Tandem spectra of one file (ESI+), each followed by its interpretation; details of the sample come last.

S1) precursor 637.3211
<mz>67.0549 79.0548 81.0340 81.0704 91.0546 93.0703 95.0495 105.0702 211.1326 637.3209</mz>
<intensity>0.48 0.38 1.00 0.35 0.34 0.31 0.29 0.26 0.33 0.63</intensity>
Best ion formula, uncertain: C33H49O12+. (p = 0.56). Collision energy 27.5.
Peaks: 67.0549 = C5H7+ | 79.0548 = C6H7+ | 81.0340 = C5H5O+ | 81.0704 = C6H9+ | 91.0546 = C7H7+ | 93.0703 = C7H9+ | 95.0495 = C6H7O+ | 105.0702 = C8H9+ | 211.1326 = C12H19O3+ | 637.3209 = C33H49O12+ precursor

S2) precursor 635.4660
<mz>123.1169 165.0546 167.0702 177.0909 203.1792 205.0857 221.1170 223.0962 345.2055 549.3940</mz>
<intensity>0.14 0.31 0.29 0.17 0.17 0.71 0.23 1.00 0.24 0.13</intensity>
Ranked ion formulas (unconfirmed): C41H63O5+ (score 0.69, explains 100%). Under C41H63O5+: fragment formulas: 549.3940 C36H53O4+, 345.2055 C21H29O4+, 223.0962 C12H15O4+, 221.1170 C13H17O3+, 205.0857 C12H13O3+, 203.1792 C15H23+, 177.0909 C11H13O2+, 167.0702 C9H11O3+, 165.0546 C9H9O3+, 123.1169 C9H15+. Collision energy 27.5.

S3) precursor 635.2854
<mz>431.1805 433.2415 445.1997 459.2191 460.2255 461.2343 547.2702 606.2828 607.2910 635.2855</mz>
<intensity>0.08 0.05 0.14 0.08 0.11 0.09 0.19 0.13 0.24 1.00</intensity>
Likely formula C37H38N4O6 ([M+H]+, ion C37H39N4O6+). (p = 0.76). Collision energy 27.5.
Peaks: 431.1805 = C34H23+ | 433.2415 = C31H31NO+• | 459.2191 = C30H27N4O+ | 547.2702 = C34H35N4O3+ | 606.2828 = C36H38N4O5+• | 607.2910 = C36H39N4O5+ | 635.2855 = C37H39N4O6+ precursor

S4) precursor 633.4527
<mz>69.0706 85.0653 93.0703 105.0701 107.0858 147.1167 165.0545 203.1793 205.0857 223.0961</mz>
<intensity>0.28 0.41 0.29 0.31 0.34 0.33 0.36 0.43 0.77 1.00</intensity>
Best ion formula, uncertain: C41H61O5+. (p = 0.76). Collision energy 27.5.
Peaks: 69.0706 = C5H9+ | 85.0653 = C5H9O+ | 93.0703 = C7H9+ | 105.0701 = C8H9+ | 107.0858 = C8H11+ | 147.1167 = C11H15+ | 165.0545 = C9H9O3+ | 203.1793 = C15H23+ | 205.0857 = C12H13O3+ | 223.0961 = C12H15O4+

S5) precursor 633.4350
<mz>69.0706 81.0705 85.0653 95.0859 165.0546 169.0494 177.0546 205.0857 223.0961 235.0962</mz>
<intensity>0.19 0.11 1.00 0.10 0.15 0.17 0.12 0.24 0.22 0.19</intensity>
Best ion formula, uncertain: C37H61O8+. (p = 0.68). Collision energy 27.5.
Peaks: 69.0706 = C5H9+ | 81.0705 = C6H9+ | 85.0653 = C5H9O+ | 95.0859 = C7H11+ | 165.0546 = C9H9O3+ | 169.0494 = C8H9O4+ | 177.0546 = C10H9O3+ | 205.0857 = C12H13O3+ | 223.0961 = C12H15O4+ | 235.0962 = C13H15O4+
Structure candidates for C37H60O8 [M+H]+, most likely first: momordicoside F1, COC(C)(C)C=CCC(C)C1CCC2(C)C3C=CC45OCC3(CCC12C)C4CCC(OC1OC(CO)C(O)C(O)C1O)C5(C)C (0.14) | Charantoside v, COC(C=C(C)C)CC(C)C1CCC2(C)C3C=CC45OCC3(CCC12C)C4CCC(OC1OC(CO)C(O)C(O)C1O)C5(C)C (0.08) | CCOC(=O)CC(=O)OC1CCC2(C)C(CCC3(C)C2CC(OC(C)=O)C2C(C4(C)CCC(C(C)(C)O)O4)CCC23C)C1(C)C (0.05) | none of these (0.73)

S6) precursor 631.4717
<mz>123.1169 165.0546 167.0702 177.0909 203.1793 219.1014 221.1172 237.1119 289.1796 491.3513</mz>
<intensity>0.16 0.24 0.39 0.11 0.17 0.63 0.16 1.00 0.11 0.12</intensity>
Ranked ion formulas (unconfirmed): C42H63O4+ (score 0.65, explains 97%). If right, neutral C42H62O4, [M+H]+. Under C42H63O4+: fragment formulas: 491.3513 C33H47O3+, 289.1796 C18H25O3+, 237.1119 C13H17O4+, 221.1172 C13H17O3+, 219.1014 C13H15O3+, 203.1793 C15H23+, 177.0909 C11H13O2+, 167.0702 C9H11O3+, 165.0546 C9H9O3+, 123.1169 C9H15+. Collision energy 27.5.

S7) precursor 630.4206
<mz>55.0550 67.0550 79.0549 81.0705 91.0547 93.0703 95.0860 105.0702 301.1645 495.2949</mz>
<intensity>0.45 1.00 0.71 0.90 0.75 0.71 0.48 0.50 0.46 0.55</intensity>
Best ion formula, uncertain: C33H60NO10+. (p = 0.63). Collision energy 27.5.
Peaks: 55.0550 = C4H7+ | 67.0550 = C5H7+ | 79.0549 = C6H7+ | 81.0705 = C6H9+ | 91.0547 = C7H7+ | 93.0703 = C7H9+ | 95.0860 = C7H11+ | 105.0702 = C8H9+ | 301.1645 = C15H25O6+

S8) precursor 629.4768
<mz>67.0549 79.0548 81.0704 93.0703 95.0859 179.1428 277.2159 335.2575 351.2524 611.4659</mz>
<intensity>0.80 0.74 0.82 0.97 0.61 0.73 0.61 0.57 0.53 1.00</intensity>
Best ion formula, uncertain: C39H65O6+. Collision energy 27.5.
Peaks: 67.0549 = C5H7+ | 79.0548 = C6H7+ | 81.0704 = C6H9+ | 93.0703 = C7H9+ | 95.0859 = C7H11+ | 179.1428 = C12H19O+ | 277.2159 = C18H29O2+ | 335.2575 = C21H35O3+ | 351.2524 = C21H35O4+ | 611.4659 = C39H63O5+

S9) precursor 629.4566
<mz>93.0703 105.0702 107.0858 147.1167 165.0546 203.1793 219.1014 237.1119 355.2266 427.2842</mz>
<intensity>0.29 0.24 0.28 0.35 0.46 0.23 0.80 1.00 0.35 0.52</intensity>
Best ion formula, uncertain: C42H61O4+. (p = 0.63). Collision energy 27.5.
Peaks: 93.0703 = C7H9+ | 105.0702 = C8H9+ | 107.0858 = C8H11+ | 147.1167 = C11H15+ | 165.0546 = C9H9O3+ | 203.1793 = C15H23+ | 219.1014 = C13H15O3+ | 237.1119 = C13H17O4+ | 355.2266 = C23H31O3+ | 427.2842 = C27H39O4+

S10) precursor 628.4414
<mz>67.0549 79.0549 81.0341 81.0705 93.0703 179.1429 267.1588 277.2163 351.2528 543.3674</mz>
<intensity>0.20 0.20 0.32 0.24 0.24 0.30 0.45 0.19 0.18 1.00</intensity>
Best ion formula, uncertain: C34H62NO9+. (p = 0.63). Collision energy 27.5.
Peaks: 67.0549 = C5H7+ | 79.0549 = C6H7+ | 81.0341 = C5H5O+ | 81.0705 = C6H9+ | 93.0703 = C7H9+ | 179.1429 = C12H19O+ | 267.1588 = C15H23O4+ | 277.2163 = C18H29O2+ | 351.2528 = C21H35O4+ | 543.3674 = C33H51O6+

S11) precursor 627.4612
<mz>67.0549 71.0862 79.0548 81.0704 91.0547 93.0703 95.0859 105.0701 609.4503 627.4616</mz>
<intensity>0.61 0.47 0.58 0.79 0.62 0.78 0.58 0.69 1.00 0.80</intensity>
Best ion formula, uncertain: C39H63O6+. Collision energy 27.5.
Peaks: 67.0549 = C5H7+ | 71.0862 = C5H11+ | 79.0548 = C6H7+ | 81.0704 = C6H9+ | 91.0547 = C7H7+ | 93.0703 = C7H9+ | 95.0859 = C7H11+ | 105.0701 = C8H9+ | 609.4503 = C39H61O5+ | 627.4616 = C39H63O6+ precursor

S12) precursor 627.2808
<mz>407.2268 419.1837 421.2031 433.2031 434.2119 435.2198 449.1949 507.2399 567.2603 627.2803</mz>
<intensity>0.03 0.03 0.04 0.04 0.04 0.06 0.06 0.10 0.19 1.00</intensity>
Likely formula C35H38N4O7 ([M+H]+, ion C35H39N4O7+). Class: Tetrapyrroles and derivatives. (p = 0.81). Collision energy 27.5.
Peaks: 419.1837 = C24H25N3O4+• | 434.2119 = C30H28NO2+ | 567.2603 = C33H35N4O5+ | 627.2803 = C35H39N4O7+ precursor
Structure candidates for C35H38N4O7 [M+H]+, most likely first: CCC1c2cc3[nH]c4c(c3C)C(=O)C(O)(C(=O)OC)c4c3nc(cc4[nH]c(cc(n2)C1C)c(C(C)=O)c4C)C(C)C3CCC(=O)O (0.29) | CC(=O)c1c(C)c2[nH]c1=Cc1[nH]c(c(CCC(=O)O)c1C)C=c1[nH]c(c(CCC(=O)O)c1C)=Cc1[nH]c(c(C)c1CCC(=O)O)C=2 (in silico) (0.03) | none of these (0.68)

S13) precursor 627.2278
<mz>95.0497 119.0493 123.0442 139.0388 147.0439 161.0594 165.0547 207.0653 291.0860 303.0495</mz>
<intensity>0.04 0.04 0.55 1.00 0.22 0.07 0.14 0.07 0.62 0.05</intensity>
Best ion formula, uncertain: C29H39O15+. (p = 0.83). Collision energy 27.5.
Peaks: 95.0497 = C6H7O+ | 119.0493 = C8H7O+ | 123.0442 = C7H7O2+ | 139.0388 = C7H7O3+ | 147.0439 = C9H7O2+ | 161.0594 = C10H9O2+ | 165.0547 = C9H9O3+ | 207.0653 = C11H11O4+ | 291.0860 = C15H15O6+ | 303.0495 = C15H11O7+

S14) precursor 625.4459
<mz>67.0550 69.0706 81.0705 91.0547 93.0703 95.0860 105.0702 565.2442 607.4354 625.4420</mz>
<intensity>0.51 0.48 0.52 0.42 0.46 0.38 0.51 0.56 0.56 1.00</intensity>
Losses from the precursor: H2O to 607.4354. Fragments with one fitting formula: 105.0702 C8H9+, 95.0860 C7H11+, 93.0703 C7H9+, 91.0547 C7H7+, 81.0705 C6H9+, 69.0706 C5H9+, 67.0550 C5H7+. Collision energy 27.5.

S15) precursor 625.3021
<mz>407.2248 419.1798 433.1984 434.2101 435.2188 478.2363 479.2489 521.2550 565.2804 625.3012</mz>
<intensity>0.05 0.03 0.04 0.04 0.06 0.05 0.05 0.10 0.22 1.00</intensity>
No confident match or formula. Collision energy 27.5.

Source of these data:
Species named by the depositors: Hypericum longistylum
Acquired on: Q Exactive
Title: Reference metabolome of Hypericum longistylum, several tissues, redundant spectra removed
